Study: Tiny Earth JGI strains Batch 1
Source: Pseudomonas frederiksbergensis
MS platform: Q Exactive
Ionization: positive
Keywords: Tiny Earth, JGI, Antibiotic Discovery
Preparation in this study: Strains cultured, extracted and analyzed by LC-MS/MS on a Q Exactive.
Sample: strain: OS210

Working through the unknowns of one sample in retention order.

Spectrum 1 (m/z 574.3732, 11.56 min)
70.066 (I=999) "C4H8N+"
71.069 (I=54)
72.082 (I=227) "C4H10N+"
84.045 (I=20)
86.097 (I=235) "C5H12N+"
110.072 (I=396) "C5H8N3+"
116.071 (I=645) "C5H10NO2+"
117.074 (I=40)
120.081 (I=67) "C8H10N+"
127.087 (I=74) "C6H11N2O+"
136.076 (I=63) "C8H10NO+"
142.087 (I=48) "C7H12NO2+"
155.082 (I=61) "C7H11N2O2+"
166.062 (I=111) "C7H8N3O2+"
178.134 (I=42) "C10H16N3+"
183.150 (I=123) "C10H19N2O+"
187.108 (I=383) "C8H15N2O3+"
211.145 (I=48) "C11H19N2O2+"
215.103 (I=38)
217.134 (I=38)
223.156 (I=115) "C11H19N4O+"
229.155 (I=118) "C11H21N2O3+"
234.124 (I=91) "C12H16N3O2+"
244.130 (I=21)
251.151 (I=362) "C12H19N4O2+"
261.136 (I=23)
279.145 (I=38)
364.235 (I=266) "C18H30N5O3+"
376.198 (I=65) "C18H26N5O4+"
461.289 (I=35)
475.248 (I=74)
574.374 (I=78) "precursor"
C29H48N7O5+; most likely C29H47N7O5 as [M+H]+. No structure assigned. Estimated probability 0.82.

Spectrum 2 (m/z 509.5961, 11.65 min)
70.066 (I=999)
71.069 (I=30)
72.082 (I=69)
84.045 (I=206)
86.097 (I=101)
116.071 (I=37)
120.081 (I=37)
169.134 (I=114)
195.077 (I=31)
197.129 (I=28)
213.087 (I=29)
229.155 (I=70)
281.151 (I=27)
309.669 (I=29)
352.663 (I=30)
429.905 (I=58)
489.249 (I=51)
Fragments with one fitting formula: 169.134 C9H17N2O+, 86.097 C5H12N+, 84.045 C4H6NO+. Possible markers: 84.045 (glutamate or glutamine fragment).

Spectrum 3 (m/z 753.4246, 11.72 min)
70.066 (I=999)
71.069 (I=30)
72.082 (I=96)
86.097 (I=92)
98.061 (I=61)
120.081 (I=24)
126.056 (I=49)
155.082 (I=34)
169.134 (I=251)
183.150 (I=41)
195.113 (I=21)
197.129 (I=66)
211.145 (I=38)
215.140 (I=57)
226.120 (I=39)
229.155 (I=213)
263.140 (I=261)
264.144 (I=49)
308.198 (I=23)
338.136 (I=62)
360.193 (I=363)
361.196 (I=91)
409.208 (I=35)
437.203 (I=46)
Fragments with one fitting formula: 169.134 C9H17N2O+, 98.061 C5H8NO+, 86.097 C5H12N+.

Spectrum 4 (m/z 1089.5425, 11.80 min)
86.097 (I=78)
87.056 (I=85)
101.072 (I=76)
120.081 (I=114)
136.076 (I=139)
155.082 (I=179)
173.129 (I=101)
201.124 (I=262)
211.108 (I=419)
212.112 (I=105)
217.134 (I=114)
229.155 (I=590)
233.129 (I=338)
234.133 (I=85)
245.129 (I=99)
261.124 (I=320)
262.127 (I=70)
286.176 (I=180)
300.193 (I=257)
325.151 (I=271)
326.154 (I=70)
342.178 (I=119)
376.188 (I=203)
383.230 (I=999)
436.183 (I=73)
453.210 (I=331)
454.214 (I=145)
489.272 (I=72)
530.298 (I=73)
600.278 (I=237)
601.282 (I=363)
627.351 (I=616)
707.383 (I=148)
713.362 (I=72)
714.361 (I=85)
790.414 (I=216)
Fragments with one fitting formula: 173.129 C8H17N2O2+, 155.082 C7H11N2O2+, 136.076 C8H10NO+, 120.081 C8H10N+, 101.072 C4H9N2O+, 87.056 C3H7N2O+.

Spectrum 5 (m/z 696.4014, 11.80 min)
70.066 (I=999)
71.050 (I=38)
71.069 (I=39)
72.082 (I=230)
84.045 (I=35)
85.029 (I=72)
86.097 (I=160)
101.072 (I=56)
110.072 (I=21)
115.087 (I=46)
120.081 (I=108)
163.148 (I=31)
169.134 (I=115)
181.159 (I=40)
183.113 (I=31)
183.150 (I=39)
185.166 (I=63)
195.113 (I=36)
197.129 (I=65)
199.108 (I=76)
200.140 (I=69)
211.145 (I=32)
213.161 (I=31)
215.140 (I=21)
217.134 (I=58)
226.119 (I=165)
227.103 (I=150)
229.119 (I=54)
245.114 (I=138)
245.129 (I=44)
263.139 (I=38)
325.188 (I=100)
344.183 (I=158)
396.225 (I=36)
Fragments with one fitting formula: 169.134 C9H17N2O+, 120.081 C8H10N+, 101.072 C4H9N2O+, 86.097 C5H12N+. Possible markers: 86.097 (leucine or isoleucine immonium).

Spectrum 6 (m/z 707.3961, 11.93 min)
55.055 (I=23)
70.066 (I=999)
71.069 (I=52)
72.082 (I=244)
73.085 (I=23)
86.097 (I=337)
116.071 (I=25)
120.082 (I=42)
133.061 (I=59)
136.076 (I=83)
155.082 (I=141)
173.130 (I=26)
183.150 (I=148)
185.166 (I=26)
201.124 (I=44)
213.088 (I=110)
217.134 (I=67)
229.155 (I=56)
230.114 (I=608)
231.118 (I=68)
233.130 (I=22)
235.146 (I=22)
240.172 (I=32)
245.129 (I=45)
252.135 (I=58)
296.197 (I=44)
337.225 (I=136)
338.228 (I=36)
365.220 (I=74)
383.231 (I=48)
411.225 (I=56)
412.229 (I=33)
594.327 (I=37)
Fragments with one fitting formula: 155.082 C7H11N2O2+, 136.076 C8H10NO+, 86.097 C5H12N+. Possible markers: 86.097 (leucine or isoleucine immonium).

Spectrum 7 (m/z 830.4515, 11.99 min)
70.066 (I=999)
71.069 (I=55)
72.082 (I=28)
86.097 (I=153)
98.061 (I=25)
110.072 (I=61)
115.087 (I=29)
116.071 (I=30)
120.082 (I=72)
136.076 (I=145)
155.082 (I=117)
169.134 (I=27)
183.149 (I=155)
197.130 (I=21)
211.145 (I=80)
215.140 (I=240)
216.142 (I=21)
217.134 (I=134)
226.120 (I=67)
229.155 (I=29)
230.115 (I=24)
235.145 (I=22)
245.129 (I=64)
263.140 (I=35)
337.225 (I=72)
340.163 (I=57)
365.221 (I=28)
Fragments with one fitting formula: 155.082 C7H11N2O2+, 136.076 C8H10NO+, 120.082 C8H10N+, 110.072 C5H8N3+, 86.097 C5H12N+. Possible markers: 86.097 (leucine or isoleucine immonium).

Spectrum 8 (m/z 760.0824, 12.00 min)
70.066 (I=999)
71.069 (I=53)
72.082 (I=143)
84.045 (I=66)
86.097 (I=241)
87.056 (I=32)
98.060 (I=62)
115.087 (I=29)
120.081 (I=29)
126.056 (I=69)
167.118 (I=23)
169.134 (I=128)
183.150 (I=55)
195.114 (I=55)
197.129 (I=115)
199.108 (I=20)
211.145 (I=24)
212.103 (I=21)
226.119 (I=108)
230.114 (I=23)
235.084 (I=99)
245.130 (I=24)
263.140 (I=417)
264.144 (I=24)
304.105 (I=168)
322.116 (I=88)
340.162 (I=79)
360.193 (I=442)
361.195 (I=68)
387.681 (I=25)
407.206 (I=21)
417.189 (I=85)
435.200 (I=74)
Fragments with one fitting formula: 169.134 C9H17N2O+, 126.056 C6H8NO2+, 98.060 C5H8NO+, 86.097 C5H12N+, 84.045 C4H6NO+. Possible markers: 86.097 (leucine or isoleucine immonium).

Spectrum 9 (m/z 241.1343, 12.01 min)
57.071 (I=90) "C4H9+"
69.071 (I=9)
70.066 (I=6)
81.071 (I=5)
83.050 (I=10)
85.065 (I=20) "C5H9O+"
98.976 (I=11)
107.953 (I=5)
120.081 (I=6)
129.880 (I=6)
130.066 (I=126) "C9H8N+"
132.081 (I=6)
157.076 (I=45) "C10H9N2+ (loss of C5H8O)"
167.070 (I=5)
169.076 (I=6)
171.092 (I=9)
185.072 (I=49) "C11H9N2O+ (loss of C4H8)"
195.092 (I=43) "C13H11N2+ (loss of C2H6O)"
198.079 (I=11)
199.087 (I=23) "C12H11N2O+ (loss of C3H6)"
209.072 (I=7)
211.087 (I=9)
223.051 (I=62)
223.087 (I=249)
241.134 (I=999) "precursor"
Tentative composition C15H17N2O+. Estimated probability 0.83.
Candidates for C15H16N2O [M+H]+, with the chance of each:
APHE-4, CCCCc1c[nH]n2c(=O)c3ccccc3cc12, p=0.16
1-(3-methylbutanoyl)-2H-quinoline-2-carbonitrile, CC(C)CC(=O)N1c2ccccc2C=CC1C#N, p=0.03
other, p=0.81

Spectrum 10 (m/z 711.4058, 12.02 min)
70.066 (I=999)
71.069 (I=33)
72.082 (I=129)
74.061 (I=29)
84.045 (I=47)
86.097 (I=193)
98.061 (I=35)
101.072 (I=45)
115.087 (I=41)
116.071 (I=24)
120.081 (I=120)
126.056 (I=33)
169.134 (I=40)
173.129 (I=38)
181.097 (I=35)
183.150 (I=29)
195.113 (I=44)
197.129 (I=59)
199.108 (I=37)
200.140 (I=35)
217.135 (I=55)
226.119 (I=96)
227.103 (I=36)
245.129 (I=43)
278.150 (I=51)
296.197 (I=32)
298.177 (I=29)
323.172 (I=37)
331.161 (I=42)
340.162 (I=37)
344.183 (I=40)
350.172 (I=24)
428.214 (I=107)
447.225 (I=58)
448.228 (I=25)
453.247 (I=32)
Fragments with one fitting formula: 120.081 C8H10N+, 86.097 C5H12N+. Possible markers: 86.097 (leucine or isoleucine immonium).

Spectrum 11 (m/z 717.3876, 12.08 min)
55.055 (I=22)
70.066 (I=999) "C4H8N+"
71.069 (I=42)
72.082 (I=453) "C4H10N+"
84.045 (I=23)
86.097 (I=358) "C5H12N+"
101.072 (I=20)
104.054 (I=61)
120.082 (I=85) "C8H10N+"
126.056 (I=24)
127.087 (I=20)
136.076 (I=114) "C8H10NO+"
155.082 (I=84) "C7H11N2O2+"
169.134 (I=75) "C9H17N2O+"
183.150 (I=116) "C10H19N2O+"
185.093 (I=55) "C8H13N2O3+"
185.165 (I=22)
197.129 (I=24)
211.145 (I=87) "C11H19N2O2+"
213.088 (I=44) "C9H13N2O4+"
217.134 (I=92) "C13H17N2O+"
229.155 (I=252) "C11H21N2O3+"
230.114 (I=221) "C9H16N3O4+"
245.114 (I=193) "C10H17N2O5+"
245.129 (I=60) "C14H17N2O2+"
266.150 (I=21)
286.177 (I=24)
310.213 (I=22)
312.156 (I=38)
383.230 (I=110) "C18H31N4O5+"
409.209 (I=54) "C19H29N4O6+"
411.225 (I=114) "C19H31N4O6+"
508.278 (I=22)
583.327 (I=43)
Tentative composition C40H53N4O8+. Estimated probability 0.75.

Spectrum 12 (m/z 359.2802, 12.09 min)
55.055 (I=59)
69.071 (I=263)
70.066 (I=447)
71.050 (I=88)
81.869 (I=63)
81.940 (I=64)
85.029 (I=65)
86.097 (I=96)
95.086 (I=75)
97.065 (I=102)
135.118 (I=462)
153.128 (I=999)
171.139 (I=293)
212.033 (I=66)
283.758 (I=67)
Fragments with one fitting formula: 171.139 C10H19O2+, 153.128 C10H17O+, 135.118 C10H15+, 97.065 C6H9O+, 95.086 C7H11+, 86.097 C5H12N+, 85.029 C4H5O2+.

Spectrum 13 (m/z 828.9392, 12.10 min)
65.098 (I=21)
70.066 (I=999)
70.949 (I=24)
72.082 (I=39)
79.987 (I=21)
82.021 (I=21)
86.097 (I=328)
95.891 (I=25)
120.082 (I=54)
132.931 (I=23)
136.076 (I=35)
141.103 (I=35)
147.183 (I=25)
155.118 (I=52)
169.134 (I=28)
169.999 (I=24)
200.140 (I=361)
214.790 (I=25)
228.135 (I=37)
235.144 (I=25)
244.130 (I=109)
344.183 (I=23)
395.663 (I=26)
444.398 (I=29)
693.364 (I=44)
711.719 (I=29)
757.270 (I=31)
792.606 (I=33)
Fragments with one fitting formula: 155.118 C8H15N2O+, 120.082 C8H10N+, 86.097 C5H12N+. Possible markers: 86.097 (leucine or isoleucine immonium).

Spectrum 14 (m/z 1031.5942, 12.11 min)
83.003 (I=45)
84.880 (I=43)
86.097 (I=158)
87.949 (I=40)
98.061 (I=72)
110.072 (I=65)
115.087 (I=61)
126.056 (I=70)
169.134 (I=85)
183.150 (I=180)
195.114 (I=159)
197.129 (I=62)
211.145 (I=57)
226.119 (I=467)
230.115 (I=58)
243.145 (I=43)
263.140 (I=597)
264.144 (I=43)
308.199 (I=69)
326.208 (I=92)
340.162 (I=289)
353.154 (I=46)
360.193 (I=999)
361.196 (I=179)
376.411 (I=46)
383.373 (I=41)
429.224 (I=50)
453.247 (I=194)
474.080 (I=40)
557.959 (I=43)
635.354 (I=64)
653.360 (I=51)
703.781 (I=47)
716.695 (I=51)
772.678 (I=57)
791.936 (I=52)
Fragments with one fitting formula: 169.134 C9H17N2O+, 126.056 C6H8NO2+, 115.087 C5H11N2O+, 110.072 C5H8N3+, 98.061 C5H8NO+, 86.097 C5H12N+. Possible markers: 86.097 (leucine or isoleucine immonium).

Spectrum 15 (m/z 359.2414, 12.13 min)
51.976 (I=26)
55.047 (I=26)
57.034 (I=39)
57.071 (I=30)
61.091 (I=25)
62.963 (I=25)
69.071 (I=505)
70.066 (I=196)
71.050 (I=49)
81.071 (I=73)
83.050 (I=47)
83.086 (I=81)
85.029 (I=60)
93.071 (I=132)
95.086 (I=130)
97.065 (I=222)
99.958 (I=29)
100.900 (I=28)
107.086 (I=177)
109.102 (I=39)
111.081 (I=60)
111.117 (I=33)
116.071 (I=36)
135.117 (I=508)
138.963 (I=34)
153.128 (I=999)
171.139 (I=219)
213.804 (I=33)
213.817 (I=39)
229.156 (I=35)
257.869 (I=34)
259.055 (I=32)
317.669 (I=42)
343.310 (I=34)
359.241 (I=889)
Fragments with one fitting formula: 153.128 C10H17O+, 135.117 C10H15+, 111.081 C7H11O+, 107.086 C8H11+, 97.065 C6H9O+, 95.086 C7H11+, 85.029 C4H5O2+.

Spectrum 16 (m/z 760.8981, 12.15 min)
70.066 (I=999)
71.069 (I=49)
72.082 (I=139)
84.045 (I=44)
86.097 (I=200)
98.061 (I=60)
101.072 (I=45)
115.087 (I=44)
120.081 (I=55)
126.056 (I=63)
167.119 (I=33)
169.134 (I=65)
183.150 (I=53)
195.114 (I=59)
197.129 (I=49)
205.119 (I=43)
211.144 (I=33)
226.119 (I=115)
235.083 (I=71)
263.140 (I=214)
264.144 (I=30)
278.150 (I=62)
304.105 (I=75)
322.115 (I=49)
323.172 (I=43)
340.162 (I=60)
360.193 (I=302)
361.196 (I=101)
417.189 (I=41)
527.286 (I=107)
Fragments with one fitting formula: 169.134 C9H17N2O+, 126.056 C6H8NO2+, 120.081 C8H10N+, 98.061 C5H8NO+, 86.097 C5H12N+. Possible markers: 86.097 (leucine or isoleucine immonium).
